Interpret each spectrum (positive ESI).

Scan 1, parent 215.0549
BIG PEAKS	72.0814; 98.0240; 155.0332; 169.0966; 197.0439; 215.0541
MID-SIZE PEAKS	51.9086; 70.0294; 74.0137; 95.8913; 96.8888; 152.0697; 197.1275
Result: Likely formula C9H10O6 ([M+H]+, ion C9H11O6+). Some main peaks are unassigned, so the spectrum may be mixed. RT 9.3 min.

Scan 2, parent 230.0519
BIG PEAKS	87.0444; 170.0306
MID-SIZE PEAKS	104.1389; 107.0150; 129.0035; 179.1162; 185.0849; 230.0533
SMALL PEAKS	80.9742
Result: Ion formula probably C8H16Cl2NO2+. What was isolated is the M+2 isotope of that ion. RT 8.5 min.

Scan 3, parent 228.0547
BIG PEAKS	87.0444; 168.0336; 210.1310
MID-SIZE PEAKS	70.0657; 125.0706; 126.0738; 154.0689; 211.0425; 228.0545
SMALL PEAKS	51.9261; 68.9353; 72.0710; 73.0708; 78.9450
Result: [M+H]+ of C8H15Cl2NO2; best candidate, uncertain: 2-[bis(2-chloroethyl)amino]ethyl acetate, CC(=O)OCCN(CCCl)CCCl. Likely class: Organonitrogen compounds. (p = 0.68). RT 8.3 min.
Annotated peaks: m/z 70.0657 C4H8N+ (C4H8Cl2O2 lost); m/z 87.0444 C4H7O2+ (C4H9Cl2N lost); m/z 168.0336 C6H12Cl2N+ (C2H4O2 lost); m/z 228.0545 C8H16Cl2NO2+ (precursor)
Possible structures for C8H15Cl2NO2 [M+H]+ (probability): 0.68 2-[bis(2-chloroethyl)amino]ethyl acetate, CC(=O)OCCN(CCCl)CCCl; 0.32 other

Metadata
Organism or sample type: Streptomyces coelicolor
MS platform: Diones UltiMate 3000
Preparation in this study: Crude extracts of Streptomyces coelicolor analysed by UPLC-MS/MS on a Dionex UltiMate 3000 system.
Data set: Streptomyces data August 2019
